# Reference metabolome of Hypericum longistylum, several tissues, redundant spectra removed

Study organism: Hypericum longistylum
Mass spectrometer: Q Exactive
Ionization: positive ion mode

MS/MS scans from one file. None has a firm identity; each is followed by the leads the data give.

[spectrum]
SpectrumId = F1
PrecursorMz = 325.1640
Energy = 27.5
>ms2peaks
57.0707;31 [C4H9+]  67.0549;13 [C5H7+]  69.0705;25 [C5H9+]
71.0499;13 [C4H7O+]  85.0654;19 [C5H9O+]  135.0804;14 [C9H11O+ loss of C8H14O5]
153.0545;13 [C8H9O3+ loss of C9H16O3]  183.0291;12 [C8H7O5+ loss of C9H18O]  197.0807;17 [C10H13O4+ loss of C7H12O2]
205.0854;11 [C12H13O3+ loss of C5H12O3]  219.1013;17 [C13H15O3+ loss of C4H10O3]  221.0808;12 [C12H13O4+ loss of C5H12O2]
223.0969;15 [C12H15O4+ loss of C5H10O2]  235.0973;11 [C13H15O4+ loss of C4H10O2]  237.1108;13
239.0911;15 [C12H15O5+ loss of C5H10O]  247.1327;27 [C15H19O3+ loss of C2H6O3]  265.1435;28 [C15H21O4+ loss of C2H4O2]
271.1327;25 [C17H19O3+ loss of 3 H2O]  289.1426;28 [C17H21O4+ loss of 2 H2O]  307.1516;17
325.1636;100 [C17H25O6+ precursor]
Call: Ion C17H25O6+, likely [M+H]+ of C17H24O6; structure open. (p = 0.72)

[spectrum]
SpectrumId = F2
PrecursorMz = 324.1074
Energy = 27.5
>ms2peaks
127.0754;7 [C7H11O2+ loss of C8H7NO5]  162.0549;100 [C9H8NO2+ loss of C6H10O5]  190.0975;5
Call: Ion C15H18NO7+, likely [M+H]+ of C15H17NO7; structure open. (p = 0.88)

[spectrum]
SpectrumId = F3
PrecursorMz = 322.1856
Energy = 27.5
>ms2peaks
69.0342;20 [C4H5O+]  81.0704;32 [C6H9+]  83.0498;22 [C5H7O+]
84.0814;33 [C5H10N+]  93.0703;39 [C7H9+]  95.0496;25 [C6H7O+]
95.0859;33 [C7H11+]  105.0701;24 [C8H9+]  107.0857;23 [C8H11+]
109.0649;46 [C7H9O+]  133.0649;21 [C9H9O+ loss of C5H19NO6]  145.1008;21 [C11H13+ loss of C3H15NO7]
163.1112;23 [C11H15O+ loss of C3H13NO6]  187.1117;31 [C13H15O+ loss of CH13NO6]  205.1223;33 [C13H17O2+ loss of CH11NO5]
223.1327;100 [C13H19O3+ loss of CH9NO4]  241.1429;60 [C13H21O4+ loss of CH7NO3]  251.1285;21 [C14H19O4+ loss of H9NO3]
262.0446;27  263.0501;66  269.1380;44 [C14H21O5+ loss of 2 H2O + NH3]
278.0739;25
Call: Best ion formula, uncertain: C14H28NO7+. (p = 0.61)

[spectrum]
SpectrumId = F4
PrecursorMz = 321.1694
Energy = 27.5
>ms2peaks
67.0551;11 [C5H7+]  69.0706;76 [C5H9+]  81.0705;22 [C6H9+]
83.0133;16 [C4H3O2+]  83.0497;19 [C5H7O+]  93.0703;11 [C7H9+]
95.0861;14 [C7H11+]  105.0702;18 [C8H9+]  107.0859;13 [C8H11+]
109.1017;11 [C8H13+]  123.0806;12 [C8H11O+ loss of C10H14O4]  139.0388;21 [C7H7O3+ loss of C11H18O2]
147.1169;14 [C11H15+ loss of C7H10O5]  151.0753;24 [C9H11O2+ loss of C9H14O3]  169.0495;100 [C8H9O4+ loss of C10H16O]
183.0287;49 [C8H7O5+ loss of C10H18]  207.1378;14 [C13H19O2+ loss of C5H6O3]  217.0856;12 [C13H13O3+ loss of C5H12O2]
235.0960;15 [C13H15O4+ loss of C5H10O]  253.1071;27 [C13H17O5+ loss of C5H8]  257.1176;14 [C16H17O3+ loss of C2H8O2]
259.1336;11 [C16H19O3+ loss of C2H6O2]
Call: Ion C18H25O5+, likely [M+H]+ of C18H24O5; structure open. (p = 0.86).
Ranked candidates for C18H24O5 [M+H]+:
  CC(=O)C1=C(O)C(CC=C(C)C)=C(O)C(O)(CC=C(C)C)C1=O, p=0.28
  CC(=O)C1=C(O)C(O)(C(=O)CC=C(C)C)C(CC=C(C)C)C1=O, p=0.27
  not listed, p=0.45

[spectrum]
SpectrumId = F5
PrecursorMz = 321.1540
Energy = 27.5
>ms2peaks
55.0186;9 [C3H3O+]  67.0549;9 [C5H7+]  69.0343;8 [C4H5O+]
79.0548;9 [C6H7+]  81.0705;27 [C6H9+]  83.0498;7 [C5H7O+]
93.0703;8 [C7H9+]  95.0497;7 [C6H7O+]  95.0859;25 [C7H11+]
97.0652;91 [C6H9O+]  105.0702;6 [C8H9+]  123.0441;8 [C7H7O2+ loss of C7H18O6]
123.0805;27 [C8H11O+ loss of C6H14O7]  127.0391;19 [C6H7O3+ loss of C8H18O5]  141.0909;100 [C8H13O2+ loss of C6H12O6]
147.0439;8 [C9H7O2+ loss of C5H18O6]  159.0650;7 [C7H11O4+ loss of C7H14O4]  159.1016;6 [C8H15O3+ loss of C6H10O5]
163.0394;7 [C9H7O3+ loss of C5H18O5]  239.1282;6 [C13H19O4+ loss of CH6O4]  257.1385;8 [C13H21O5+ loss of CH2O2 + H2O]
303.1339;7
Call: Ion C14H25O8+, likely [M+H]+ of C14H24O8; structure open. (p = 0.84)

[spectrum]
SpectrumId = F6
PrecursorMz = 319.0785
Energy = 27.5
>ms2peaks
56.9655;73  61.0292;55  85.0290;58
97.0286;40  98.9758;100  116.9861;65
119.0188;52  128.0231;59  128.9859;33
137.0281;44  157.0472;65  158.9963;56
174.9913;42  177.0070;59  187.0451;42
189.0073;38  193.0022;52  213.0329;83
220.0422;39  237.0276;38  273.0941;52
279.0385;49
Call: Fragments with one fitting formula: 97.0286 C5H5O2+, 85.0290 C4H5O2+.

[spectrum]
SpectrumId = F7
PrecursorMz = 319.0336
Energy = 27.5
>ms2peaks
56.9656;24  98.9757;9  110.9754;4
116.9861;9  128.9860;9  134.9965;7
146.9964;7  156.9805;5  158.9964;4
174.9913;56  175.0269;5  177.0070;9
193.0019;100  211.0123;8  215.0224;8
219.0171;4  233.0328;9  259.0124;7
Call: No confident match or formula.

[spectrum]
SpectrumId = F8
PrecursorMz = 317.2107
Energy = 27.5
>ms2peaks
55.0551;10 [C4H7+]  60.0452;9  67.0550;48 [C5H7+]
79.0549;11 [C6H7+]  81.0704;24 [C6H9+]  91.0546;10 [C7H7+]
93.0703;15 [C7H9+]  95.0496;24 [C6H7O+]  95.0859;19 [C7H11+]
105.0702;13 [C8H9+]  107.0859;34 [C8H11+]  109.0651;14 [C7H9O+]
109.1014;80 [C8H13+]  119.0856;54 [C9H11+ loss of C11H18O3]  123.0804;19 [C8H11O+ loss of C12H18O2]
137.0960;68 [C9H13O+ loss of C11H16O2]  151.0752;45 [C9H11O2+ loss of C11H18O]  189.1272;17 [C13H17O+ loss of C7H12O2]
207.1376;13 [C13H19O2+ loss of C7H10O]  243.1374;8 [C16H19O2+ loss of C4H10O]  299.2003;10 [C20H27O2+ loss of H2O]
317.2107;100 [C20H29O3+ precursor]
Call: Ion C20H29O3+, likely [M+H]+ of C20H28O3; structure open. (p = 0.78).
Ranked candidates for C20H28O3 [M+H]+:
  hydroxyretinoate, CC(C=CC1=C(C)C(O)CCC1(C)C)=CC=CC(C)=CC(=O)O, p=0.18
  CC(C=CC1=C(C)C(=O)C(O)CC1(C)C)=CC=CC(C)=CCO, p=0.07
  CC(C=CC=C(C)C=CC(=O)C1(C)CC(O)CC1(C)C)=CC=O, p=0.05
  CC(C=CC=C(C)C=CC12OC1(C)CC(O)CC2(C)C)=CC=O (in silico), p=0.03
  not listed, p=0.67

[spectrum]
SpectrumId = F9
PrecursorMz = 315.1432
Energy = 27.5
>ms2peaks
81.0705;21 [C6H9+]  85.0289;14 [C4H5O2+]  93.0703;7 [C7H9+]
95.0859;9 [C7H11+]  105.0338;100 [C7H5O+]  107.0493;14 [C7H7O+]
107.0857;5 [C8H11+]  123.0438;5 [C7H7O2+ loss of C8H16O5]  125.0961;5 [C8H13O+ loss of C7H10O6]
135.0440;42 [C8H7O2+ loss of C7H16O5]  135.1166;6 [C10H15+ loss of C5H8O7]  153.0545;11 [C8H9O3+ loss of C7H14O4]
153.0905;5 [C9H13O2+ loss of C6H10O5]  165.0909;48 [C10H13O2+ loss of C5H10O5]  177.0543;8
177.0906;17 [C11H13O2+ loss of C4H10O5]  191.0335;21  195.1014;21 [C11H15O3+ loss of C4H8O4]
219.1013;11 [C13H15O3+ loss of C2H8O4]  261.1133;5 [C15H17O4+ loss of 3 H2O]  297.1103;11
315.1475;12 [C15H23O7+ precursor]
Call: Best ion formula, uncertain: C15H23O7+. (p = 0.59)

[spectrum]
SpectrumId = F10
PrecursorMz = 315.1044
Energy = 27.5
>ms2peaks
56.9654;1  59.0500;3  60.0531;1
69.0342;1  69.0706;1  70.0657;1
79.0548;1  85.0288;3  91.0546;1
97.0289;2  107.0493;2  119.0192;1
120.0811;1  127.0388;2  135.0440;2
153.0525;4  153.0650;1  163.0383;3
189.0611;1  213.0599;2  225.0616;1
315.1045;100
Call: Losses from the precursor: C6H10O5 to 153.0525. Fragments with one fitting formula: 107.0493 C7H7O+, 97.0289 C5H5O2+, 91.0546 C7H7+, 85.0288 C4H5O2+, 79.0548 C6H7+, 70.0657 C4H8N+, 69.0706 C5H9+, 69.0342 C4H5O+. Commonly read as 91.0546 (benzyl or tropylium), 70.0657 (proline immonium), though other structures fit.

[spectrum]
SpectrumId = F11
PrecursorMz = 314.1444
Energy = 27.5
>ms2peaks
56.9656;12  69.0342;7 [C4H5O+]  71.0498;9 [C4H7O+]
85.0289;18 [C4H5O2+]  89.0390;5 [C7H5+]  89.0602;72 [C4H9O2+]
97.0288;44 [C5H5O2+]  98.9757;7  116.9861;6
119.0493;5 [C8H7O+ loss of C3H17NO8]  134.9964;6  135.0441;8 [C8H7O2+ loss of C3H17NO7]
135.0650;35 [C5H11O4+ loss of C6H13NO5]  136.0616;100  143.0015;6
145.0277;5 [C9H5O2+ loss of C2H19NO7]  147.0439;17 [C9H7O2+ loss of C2H17NO7]  152.1070;6 [C9H14NO+ loss of C2H10O8]
161.0121;9  163.0389;41 [C9H7O3+ loss of C2H17NO6]  249.0278;5
291.0381;5
Call: Ion C11H24NO9+, likely [M+NH4]+ of C11H20O9; structure open. (p = 0.93)

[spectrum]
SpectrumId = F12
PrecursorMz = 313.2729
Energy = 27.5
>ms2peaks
55.0549;3 [C4H7+]  57.0342;16 [C3H5O+]  57.0707;43 [C4H9+]
67.0549;10 [C5H7+]  69.0705;8 [C5H9+]  71.0862;28 [C5H11+]
81.0705;12 [C6H9+]  83.0861;8 [C6H11+]  85.1017;13 [C6H13+]
95.0860;20 [C7H11+]  97.1015;5 [C7H13+]  109.1013;7 [C8H13+]
123.1169;5 [C9H15+ loss of C10H22O3]  165.0910;3  239.2368;4 [C16H31O+ loss of C3H6O2]
257.0452;4  257.2477;4 [C16H33O2+ loss of C3H4O]  298.1088;2
313.2734;100 [C19H37O3+ precursor]
Call: Probably MG 16:0, C19H38O4, as [M+H-H2O]+. (p = 0.84)

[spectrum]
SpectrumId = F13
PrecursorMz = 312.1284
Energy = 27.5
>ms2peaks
56.9656;12  69.0341;6 [C4H5O+]  69.0706;4 [C5H9+]
70.0659;4  85.0290;12 [C4H5O2+]  87.0446;22 [C4H7O2+]
97.0289;5 [C5H5O2+]  115.0391;100 [C5H7O3+ loss of C6H15NO6]  115.0755;14 [C6H11O2+ loss of C5H11NO7]
133.0495;42 [C5H9O4+ loss of C6H13NO5]  133.0856;6 [C6H13O3+ loss of C5H9NO6]  143.0015;11
150.0761;8 [C5H12NO4+ loss of C6H10O5]  161.0121;18  163.0388;6 [C9H7O3+ loss of C2H15NO6]
180.0869;7 [C6H14NO5+ loss of C5H8O4]  189.0069;5  249.0274;14
267.0382;20  272.0433;6  285.0486;12
290.0549;7
Call: Best ion formula, uncertain: C11H22NO9+. (p = 0.88)

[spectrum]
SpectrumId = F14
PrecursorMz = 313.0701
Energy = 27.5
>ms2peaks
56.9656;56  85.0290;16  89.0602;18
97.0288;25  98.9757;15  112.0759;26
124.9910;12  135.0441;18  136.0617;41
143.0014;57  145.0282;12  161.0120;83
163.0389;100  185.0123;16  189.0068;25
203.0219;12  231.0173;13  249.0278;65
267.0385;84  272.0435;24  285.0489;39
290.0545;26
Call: Likely calcium adduct ion: CaC11H17N2O6+. (p = 0.64)

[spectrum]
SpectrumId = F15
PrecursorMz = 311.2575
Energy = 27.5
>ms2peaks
55.0550;40 [C4H7+]  57.0343;16 [C3H5O+]  57.0707;21 [C4H9+]
67.0550;7 [C5H7+]  69.0706;46 [C5H9+]  71.0862;11 [C5H11+]
79.0546;5 [C6H7+]  81.0705;11 [C6H9+]  83.0861;37 [C6H11+]
85.1016;4 [C6H13+]  93.0704;5 [C7H9+]  95.0859;7 [C7H11+]
97.0650;5 [C6H9O+]  97.1015;28 [C7H13+]  105.0338;21 [C7H5O+]
107.0858;4 [C8H11+]  111.1171;8 [C8H15+]  121.1013;6 [C9H13+ loss of C10H22O3]
135.1165;4 [C10H15+ loss of C9H20O3]  191.0337;5  233.0806;18
311.2575;100 [C19H35O3+ precursor]
Call: Tentatively the lipid MG 16:1 (C19H36O4, [M+H-H2O]+). (p = 0.51)

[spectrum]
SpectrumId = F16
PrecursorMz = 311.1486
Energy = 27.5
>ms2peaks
71.0498;83 [C4H7O+]  93.0703;26 [C7H9+]  95.0860;53 [C7H11+]
111.0808;25 [C7H11O+]  121.0649;19 [C8H9O+ loss of C8H14O5]  123.0805;39 [C8H11O+ loss of C8H12O5]
135.0802;21 [C9H11O+ loss of C7H12O5]  137.0959;41 [C9H13O+ loss of C7H10O5]  139.0752;25 [C8H11O2+ loss of C8H12O4]
163.0753;26 [C10H11O2+ loss of C6H12O4]  165.0910;90 [C10H13O2+ loss of C6H10O4]  171.0651;84 [C8H11O4+ loss of C8H12O2]
181.0859;25 [C10H13O3+ loss of C6H10O3]  195.1015;20 [C11H15O3+ loss of C5H8O3]  207.1380;20 [C13H19O2+ loss of C3H4O4]
209.0807;63 [C11H13O4+ loss of C5H10O2]  215.1067;22 [C14H15O2+ loss of C2H8O4]  217.1223;54 [C14H17O2+ loss of C2H6O4]
233.1171;22 [C14H17O3+ loss of C2H6O3]  235.1326;100 [C14H19O3+ loss of C2H4O3]  241.1068;31 [C12H17O5+ loss of C4H6O]
279.1225;75 [C15H19O5+ loss of CH4O]
Call: Ion C16H23O6+, likely [M+H]+ of C16H22O6; structure open. (p = 0.89)

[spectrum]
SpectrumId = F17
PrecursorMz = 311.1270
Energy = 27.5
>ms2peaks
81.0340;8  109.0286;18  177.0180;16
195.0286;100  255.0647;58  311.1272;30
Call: Losses from the precursor: C4H8 to 255.0647. Fragments with one fitting formula: 109.0286 C6H5O2+, 81.0340 C5H5O+.

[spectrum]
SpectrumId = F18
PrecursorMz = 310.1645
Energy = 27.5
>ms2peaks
80.0500;8 [C5H6N+]  123.0442;10 [C7H7O2+ loss of C9H17NO3]  137.0596;12 [C8H9O2+ loss of C8H15NO3]
161.0597;12 [C10H9O2+ loss of C6H15NO3]  179.1066;43 [C11H15O2+ loss of C5H9NO3]  183.0807;5 [C13H11O+ loss of C3H13NO4]
201.0908;9 [C13H13O2+ loss of C3H11NO3]  203.0704;11  203.1066;66 [C13H15O2+ loss of C3H9NO3]
229.0859;18 [C14H13O3+ loss of C2H11NO2]  246.1122;24 [C14H16NO3+ loss of C2H8O2]  246.1487;21 [C15H20NO2+ loss of CH2O2 + H2O]
292.1174;100  292.1537;91 [C16H22NO4+ loss of H2O]  293.1206;6
310.1642;38 [C16H24NO5+ precursor]
Call: Best ion formula, uncertain: C16H24NO5+. (p = 0.57)

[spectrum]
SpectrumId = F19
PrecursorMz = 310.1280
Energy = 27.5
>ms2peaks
80.0500;9 [C5H6N+]  123.0442;11 [C7H7O2+ loss of C8H13NO4]  137.0596;14 [C8H9O2+ loss of C7H11NO4]
161.0595;12 [C10H9O2+ loss of C5H11NO4]  179.1064;43 [C11H15O2+ loss of C4H5NO4]  183.0806;4 [C13H11O+ loss of C2H9NO5]
201.0908;6 [C13H13O2+ loss of C2H7NO4]  203.0704;12 [C12H11O3+ loss of C3H9NO3]  203.1064;64 [C13H15O2+ loss of C2H5NO4]
229.0856;17 [C14H13O3+ loss of CH7NO3]  246.1119;24 [C14H16NO3+ loss of CH2O2 + H2O]  246.1484;18
292.1172;100 [C15H18NO5+ loss of H2O]  292.1534;93  293.1206;6
310.1274;4 [C15H20NO6+ precursor]
Call: Ion C15H20NO6+, likely [M+H]+ of C15H19NO6; structure open. (p = 0.85)

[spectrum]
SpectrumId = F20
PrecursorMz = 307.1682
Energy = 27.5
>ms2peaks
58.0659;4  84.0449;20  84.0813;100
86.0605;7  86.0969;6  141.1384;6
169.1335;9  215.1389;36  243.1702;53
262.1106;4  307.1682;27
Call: Candidate ion formulas, none certain: C13H27N2O4S+, score 0.80. Top candidate: [M+H]+ of C13H26N2O4S. Assuming C13H27N2O4S+: main product ions: 262.1106 C11H20NO4S+, 243.1702 C12H23N2O3+, 215.1389 C10H19N2O3+, 169.1335 C9H17N2O+, 141.1384 C8H17N2+, 86.0969 C5H12N+, 86.0605 C4H8NO+, 84.0813 C5H10N+, 84.0449 C4H6NO+, 58.0659 C3H8N+.

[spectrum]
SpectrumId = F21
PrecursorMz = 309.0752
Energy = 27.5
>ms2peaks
69.0706;2  81.0704;3  95.0860;2
123.1169;5  238.0621;1  241.0489;2 [C14H9O4+ loss of C4H4O]
247.0230;2  253.0858;1 [C16H13O3+ loss of C2O2]  263.0706;2 [C17H11O3+ loss of CH2O2]
265.0488;3 [C16H9O4+ loss of C2H4O]  266.0568;6 [C16H10O4+•]  268.0362;4 [C15H8O5+•]
281.0440;6 [C16H9O5+ loss of C2H4]  281.0802;6 [C17H13O4+ loss of CO]  294.0517;29 [C17H10O5+•]
295.0562;2  309.0752;100 [C18H13O5+ precursor]
Call: Ion C18H13O5+, likely [M+H]+ of C18H12O5; structure open. (p = 0.84)

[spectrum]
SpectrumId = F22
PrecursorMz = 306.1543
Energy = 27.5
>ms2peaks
69.0342;5 [C4H5O+]  84.0813;8 [C5H10N+]  85.0289;15 [C4H5O2+]
126.0373;14  126.0914;5 [C7H12NO+ loss of C6H12O6]  144.0477;53
144.1018;100 [C7H14NO2+ loss of C6H10O5]
Call: Ion C13H24NO7+, likely [M+H]+ of C13H23NO7; structure open. (p = 0.81).
Ranked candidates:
  C=CC=C(OC1OC(CO)C(O)C(O)C1O)C(O)=CC as [M+NH4]+, p=0.09
  C=CC(=O)NC(C)(C)COC1OC(CO)C(O)C(O)C1O as [M+H]+, p=0.03
  C=C(COC1OC(CO)C(O)C(O)C1O)NCC(C)C=O as [M+H]+, p=0.03
  not listed, p=0.85
